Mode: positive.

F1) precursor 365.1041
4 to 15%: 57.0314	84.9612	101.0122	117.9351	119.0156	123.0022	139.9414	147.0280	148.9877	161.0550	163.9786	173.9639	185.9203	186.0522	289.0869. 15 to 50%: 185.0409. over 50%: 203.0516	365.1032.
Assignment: Fragments: 203.0516 C6H12NaO6+, 185.0409 C6H10NaO5+, 147.0280 C5H7O5+. Best ion formula, uncertain: C12H22NaO11+. Confidence 0.87. RT = 1.9 min

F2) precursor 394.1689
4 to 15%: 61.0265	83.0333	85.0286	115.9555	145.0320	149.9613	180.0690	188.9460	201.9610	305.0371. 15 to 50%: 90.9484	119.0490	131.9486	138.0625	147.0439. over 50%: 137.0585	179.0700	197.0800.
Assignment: Main product ions: 197.0800 C10H13O4+, 179.0700 C10H11O3+, 137.0585 C8H9O2+, 119.0490 C8H7O+. [M+NH4]+ of C16H24O10; a weak lead is loganic acid, CC1C(O)CC2C(C(=O)O)=COC(OC3OC(CO)C(O)C(O)C3O)C21 or something close to it. Confidence 0.57. RT = 2.2 min.
Possible structures for C16H24O10 [M+NH4]+ (probability): loganic acid, CC1C(O)CC2C(C(=O)O)=COC(OC3OC(CO)C(O)C(O)C3O)C21, p=0.57; 6-O-methylcatalpol, COC1C2C=COC(OC3OC(CO)C(O)C(O)C3O)C2C2(CO)OC12, p=0.09; Euphroside, CC1(O)CCC2(O)C(C=O)=COC(OC3OC(CO)C(O)C(O)C3O)C12, p=0.05; COc1cc(C(CO)C(O)OC2OC(CO)C(O)C(O)C2O)ccc1O, p=0.03; Mussaenosidic acid, CC1(O)CCC2C(C(=O)O)=COC(OC3OC(CO)C(O)C(O)C3O)C21, p=0.03; something else, p=0.23

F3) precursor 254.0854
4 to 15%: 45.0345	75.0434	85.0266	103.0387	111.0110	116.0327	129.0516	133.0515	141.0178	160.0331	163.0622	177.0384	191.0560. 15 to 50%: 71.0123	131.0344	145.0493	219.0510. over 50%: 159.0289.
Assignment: Best ion formula, uncertain: C8H16NO8+. This scan alone may not settle the call. Confidence 0.81. RT = 2.2 min

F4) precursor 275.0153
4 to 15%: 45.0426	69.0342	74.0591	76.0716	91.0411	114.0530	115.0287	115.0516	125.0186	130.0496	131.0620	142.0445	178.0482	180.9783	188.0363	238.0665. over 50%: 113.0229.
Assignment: Low-mass fragments fit 113.0229 C5H5O3+, 74.0591 C3H8NO+. RT = 2.3 min

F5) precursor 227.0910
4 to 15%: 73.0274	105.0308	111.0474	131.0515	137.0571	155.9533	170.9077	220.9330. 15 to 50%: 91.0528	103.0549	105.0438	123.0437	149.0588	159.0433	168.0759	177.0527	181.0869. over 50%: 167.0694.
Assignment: Assigned ions: 167.0694 C9H11O3+, 159.0433 C10H7O2+, 149.0588 C9H9O2+, 123.0437 C7H7O2+, 73.0274 C3H5O2+. The ion is C11H15O5+. Some main peaks are unassigned, so the spectrum may be mixed. RT = 2.7 min

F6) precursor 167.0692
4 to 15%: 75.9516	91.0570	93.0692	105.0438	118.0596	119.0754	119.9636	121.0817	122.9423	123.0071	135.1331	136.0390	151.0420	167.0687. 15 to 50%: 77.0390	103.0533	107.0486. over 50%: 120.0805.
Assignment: Losses from the precursor: C2H4O2 to 107.0486, CH2O2 + H2O to 103.0533, C2H2O3 to 93.0692. Low-mass fragments fit 105.0438 C6H5N2+, 103.0533 C8H7+, 77.0390 C6H5+. RT = 2.8 min

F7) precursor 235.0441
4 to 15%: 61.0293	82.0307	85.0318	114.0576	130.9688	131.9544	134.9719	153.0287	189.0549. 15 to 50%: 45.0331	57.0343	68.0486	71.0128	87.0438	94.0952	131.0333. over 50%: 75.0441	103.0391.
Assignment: Main product ions: 103.0391 C4H7O3+, 75.0441 C3H7O2+. Best ion formula, uncertain: C8H11O8+. Confidence 0.63. RT = 2.9 min

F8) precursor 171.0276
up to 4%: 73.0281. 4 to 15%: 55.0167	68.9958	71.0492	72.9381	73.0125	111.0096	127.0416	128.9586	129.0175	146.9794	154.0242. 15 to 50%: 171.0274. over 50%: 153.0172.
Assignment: C7H7O5+; most likely C7H6O5 as [M+H]+. No structure assigned. This scan alone may not settle the call. Confidence 0.84. RT = 3.1 min.
Possible structures for C7H6O5 [M+H]+ (probability): Phloroglucinol carboxylic acid, O=C(O)c1c(O)cc(O)cc1O, p=0.15; 5-hydroxy-2-methyl-4-oxopyran-3-carboxylic acid, Cc1occ(O)c(=O)c1C(=O)O, p=0.04; something else, p=0.81

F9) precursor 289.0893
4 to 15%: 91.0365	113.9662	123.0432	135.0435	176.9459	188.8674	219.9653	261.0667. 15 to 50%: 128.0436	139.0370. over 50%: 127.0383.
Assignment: The ion is C12H17O8+. This scan alone may not settle the call. Confidence 0.90. RT = 3.1 min

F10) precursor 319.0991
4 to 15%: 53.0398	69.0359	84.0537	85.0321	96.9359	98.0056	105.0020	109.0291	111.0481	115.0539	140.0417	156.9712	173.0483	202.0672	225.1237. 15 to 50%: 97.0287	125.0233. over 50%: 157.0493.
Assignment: Low-mass fragments fit 125.0233 C6H5O3+, 115.0539 C9H7+, 97.0287 C5H5O2+. RT = 3.1 min

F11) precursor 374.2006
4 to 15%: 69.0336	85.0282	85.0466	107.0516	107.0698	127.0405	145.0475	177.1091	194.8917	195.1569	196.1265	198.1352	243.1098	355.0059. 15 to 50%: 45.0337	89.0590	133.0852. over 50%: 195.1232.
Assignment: The ion is C14H32NO10+. This scan alone may not settle the call. RT = 3.2 min

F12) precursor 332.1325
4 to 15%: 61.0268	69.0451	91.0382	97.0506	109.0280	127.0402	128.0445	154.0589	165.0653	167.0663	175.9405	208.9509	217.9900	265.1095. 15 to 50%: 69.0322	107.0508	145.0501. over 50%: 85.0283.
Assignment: Fragment formulas: 109.0280 C6H5O2+, 91.0382 C3H7O3+, 85.0283 C4H5O2+. C14H22NO8+; most likely C14H18O8 as [M+NH4]+. No structure assigned. RT = 3.6 min

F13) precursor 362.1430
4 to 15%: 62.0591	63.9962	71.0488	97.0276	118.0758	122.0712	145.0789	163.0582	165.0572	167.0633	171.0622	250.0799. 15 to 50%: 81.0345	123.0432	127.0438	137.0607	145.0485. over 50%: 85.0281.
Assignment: Fragment formulas: 145.0485 C6H9O4+, 123.0432 C7H7O2+, 97.0276 C5H5O2+, 85.0281 C4H5O2+, 71.0488 C4H7O+. Best ion formula, uncertain: C15H24NO9+. Confidence 0.60. RT = 3.7 min

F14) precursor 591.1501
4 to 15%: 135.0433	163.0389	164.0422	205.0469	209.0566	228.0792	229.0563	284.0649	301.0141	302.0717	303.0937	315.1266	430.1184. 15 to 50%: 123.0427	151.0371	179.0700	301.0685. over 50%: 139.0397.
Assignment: Best ion formula, uncertain: C31H27O12+. This scan alone may not settle the call. RT = 3.7 min

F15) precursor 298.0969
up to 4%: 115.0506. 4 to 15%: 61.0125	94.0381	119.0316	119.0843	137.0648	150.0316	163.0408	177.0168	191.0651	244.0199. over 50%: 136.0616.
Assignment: [M+H]+ of C11H15N5O3S; a weak lead is 5'-methylthioadenosine, CSCC1OC(n2cnc3c(N)ncnc32)C(O)C1O or something close to it. Confidence 0.52. RT = 3.8 min

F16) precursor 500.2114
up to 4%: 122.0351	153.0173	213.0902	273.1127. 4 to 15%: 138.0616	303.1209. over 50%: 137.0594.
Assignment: Assigned ions: 303.1209 C17H19O5+, 137.0594 C8H9O2+. [M+NH4]+ of C23H30O11; a weak lead is COc1cc(C(CO)C(O)c2ccc(OC3OC(CO)C(O)C(O)C3O)c(OC)c2)ccc1O or something close to it. Confidence 0.50. RT = 3.8 min.
Possible structures for C23H30O11 [M+NH4]+ (probability): Hovetrichoside A, COc1cc(C(CO)C(OC2OC(CO)C(O)C(O)C2O)c2ccc(O)c(OC)c2)ccc1O, p=0.12; COc1cc(C(CO)C(O)c2ccc(OC3OC(CO)C(O)C(O)C3O)c(OC)c2)ccc1O, p=0.11; something else, p=0.77

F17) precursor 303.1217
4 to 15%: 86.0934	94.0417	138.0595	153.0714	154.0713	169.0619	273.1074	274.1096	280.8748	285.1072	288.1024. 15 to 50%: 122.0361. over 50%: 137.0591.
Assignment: Best ion formula, uncertain: C17H19O5+. This spectrum alone may not be enough to confirm it. Confidence 0.69. RT = 3.9 min

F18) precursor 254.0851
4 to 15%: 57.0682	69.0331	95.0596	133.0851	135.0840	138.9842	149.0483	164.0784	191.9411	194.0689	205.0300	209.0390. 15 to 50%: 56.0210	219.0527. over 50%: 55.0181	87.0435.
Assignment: Candidate ion formulas, none certain: C8H16NO8+, score 0.16. Low-mass fragments fit 87.0435 C4H7O2+, 55.0181 C3H3O+. RT = 4.0 min

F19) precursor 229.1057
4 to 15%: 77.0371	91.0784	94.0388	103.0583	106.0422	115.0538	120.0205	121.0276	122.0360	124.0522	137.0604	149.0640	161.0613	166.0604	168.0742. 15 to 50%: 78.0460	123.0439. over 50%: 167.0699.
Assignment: [M+H]+ of C11H16O5; a weak lead is chlamydospordiol, COc1cc(=O)oc(C(C)C(C)O)c1CO or something close to it. Confidence 0.58. RT = 4.3 min.
Possible structures for C11H16O5 [M+H]+ (probability): chlamydospordiol, COc1cc(=O)oc(C(C)C(C)O)c1CO, p=0.43; 3-(4-hydroxy-3,5-dimethoxyphenyl)propane-1,2-diol, COc1cc(CC(O)CO)cc(OC)c1O, p=0.05; something else, p=0.52

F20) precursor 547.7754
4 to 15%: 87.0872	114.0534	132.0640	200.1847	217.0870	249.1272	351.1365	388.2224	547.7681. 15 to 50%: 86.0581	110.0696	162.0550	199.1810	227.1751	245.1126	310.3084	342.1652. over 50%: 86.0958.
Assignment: Low-mass fragments fit 86.0958 C5H12N+. RT = 4.6 min

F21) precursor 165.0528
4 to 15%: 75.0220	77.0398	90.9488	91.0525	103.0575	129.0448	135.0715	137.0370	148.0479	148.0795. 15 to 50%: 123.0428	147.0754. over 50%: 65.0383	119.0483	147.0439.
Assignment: Losses from the precursor: C2H2O to 123.0428, CH2O2 to 119.0483, C2H2O3 to 91.0525. Low-mass fragments fit 65.0383 C5H5+. RT = 4.9 min

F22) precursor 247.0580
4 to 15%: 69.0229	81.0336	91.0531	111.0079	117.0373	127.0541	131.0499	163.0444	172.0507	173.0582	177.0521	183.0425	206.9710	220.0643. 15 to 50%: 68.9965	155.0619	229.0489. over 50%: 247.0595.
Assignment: The ion is C13H11O5+. This scan alone may not settle the call. Confidence 0.96. RT = 5.2 min.
Possible structures for C13H10O5 [M+H]+ (probability): Isohispidine, O=c1cc(O)oc(C=Cc2ccc(O)c(O)c2)c1, p=0.08; hispidin, O=c1cc(O)cc(C=Cc2ccc(O)c(O)c2)o1, p=0.03; something else, p=0.89

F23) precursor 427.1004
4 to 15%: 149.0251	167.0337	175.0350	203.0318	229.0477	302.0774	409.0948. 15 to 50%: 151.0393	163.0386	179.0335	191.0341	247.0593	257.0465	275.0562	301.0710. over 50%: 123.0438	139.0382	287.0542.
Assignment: Main product ions: 139.0382 C7H7O3+, 123.0438 C7H7O2+. C22H19O9+; most likely C22H18O9 as [M+H]+. No structure assigned. Confidence 0.89. RT = 5.2 min

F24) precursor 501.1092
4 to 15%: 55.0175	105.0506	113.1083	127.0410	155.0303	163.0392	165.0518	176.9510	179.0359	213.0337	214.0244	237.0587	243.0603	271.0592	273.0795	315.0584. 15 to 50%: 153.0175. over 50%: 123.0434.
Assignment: Low-mass fragments fit 55.0175 C3H3O+. RT = 5.3 min

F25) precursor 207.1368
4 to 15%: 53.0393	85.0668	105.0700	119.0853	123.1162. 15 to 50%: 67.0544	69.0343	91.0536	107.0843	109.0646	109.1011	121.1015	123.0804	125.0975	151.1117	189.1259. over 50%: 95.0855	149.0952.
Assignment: Peaks explained: 149.0952 C10H13O+, 95.0855 C7H11+. C13H19O2+; most likely C13H18O2 as [M+H]+. No structure assigned. Confidence 0.77. RT = 5.7 min.
Possible structures for C13H18O2 [M+H]+ (probability): 4-Oxo-b-ionone, CC(=O)C=CC1=C(C)C(=O)CCC1(C)C, p=0.06; 3,5,5-trimethyl-4-[(E)-3-oxobut-1-enyl]cyclohex-3-en-1-one, CC(=O)C=CC1=C(C)CC(=O)CC1(C)C, p=0.04; something else, p=0.90

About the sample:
Source: Nepenthes x ventrata
Instrument: Bruker Daltonics maXis series
Preparation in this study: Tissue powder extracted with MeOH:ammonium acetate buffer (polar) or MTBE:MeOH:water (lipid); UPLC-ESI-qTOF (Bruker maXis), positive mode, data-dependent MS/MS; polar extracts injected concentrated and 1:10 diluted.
Material: leaf blade
Time: 72 h
Method: concentrated injection, positive mode
Treatment: fed Drosophila melanogaster
Extract: polar (methanol buffer)
Data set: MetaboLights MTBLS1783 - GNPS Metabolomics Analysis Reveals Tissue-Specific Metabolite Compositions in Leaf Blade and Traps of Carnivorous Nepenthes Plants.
